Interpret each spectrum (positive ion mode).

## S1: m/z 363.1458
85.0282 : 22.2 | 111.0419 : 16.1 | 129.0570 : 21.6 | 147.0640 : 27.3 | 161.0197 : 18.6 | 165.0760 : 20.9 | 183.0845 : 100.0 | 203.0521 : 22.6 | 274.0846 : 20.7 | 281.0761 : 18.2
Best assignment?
Precursor loses C6H12O6 to 183.0845. No formula scored well. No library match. Retention time: 1.8 min.

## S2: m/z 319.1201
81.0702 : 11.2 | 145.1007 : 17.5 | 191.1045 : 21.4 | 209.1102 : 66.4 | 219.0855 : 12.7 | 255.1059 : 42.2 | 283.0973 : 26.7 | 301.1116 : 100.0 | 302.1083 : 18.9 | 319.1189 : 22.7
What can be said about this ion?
Precursor loses H2O to 301.1116, 2 H2O to 283.0973, CH2O2 + H2O to 255.1059. Small ions: 81.0702 C6H9+. No formula scored well. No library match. Retention time: 15.5 min.

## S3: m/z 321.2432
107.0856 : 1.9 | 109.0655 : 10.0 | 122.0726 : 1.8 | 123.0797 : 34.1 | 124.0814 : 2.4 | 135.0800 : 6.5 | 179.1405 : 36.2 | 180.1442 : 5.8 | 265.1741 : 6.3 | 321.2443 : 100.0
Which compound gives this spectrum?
Likely formula C20H32O3 ([M+H]+, ion C20H33O3+). (p = 0.71). Retention time: 17.5 min.
Peaks: m/z 321.2443 C20H33O3+ precursor; m/z 135.0800 C9H11O+; m/z 123.0797 C8H11O+; m/z 109.0655 C7H9O+; m/z 107.0856 C8H11+
Candidates for C20H32O3 [M+H]+, with the chance of each: 12,15-Epoxy-13,14-dimethyloctadeca-12,14,16-trienoic acid, CC=Cc1oc(CCCCCCCCCCC(=O)O)c(C)c1C, p=6%; CCCCCc1oc(C=CCCCCCCC(=O)O)c(C)c1C (in silico), p=4%; CCCCCCCC=C1C(=O)C=CC1CCCCCCC(=O)O, p=4%; not listed, p=86%

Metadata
Species: Cladosporium sp.
Run details: treatment: EGCG bioconversion by fungus; medium: potato dextrose agar
Title: 15 fungal isolates bioconversion EGCG
Repository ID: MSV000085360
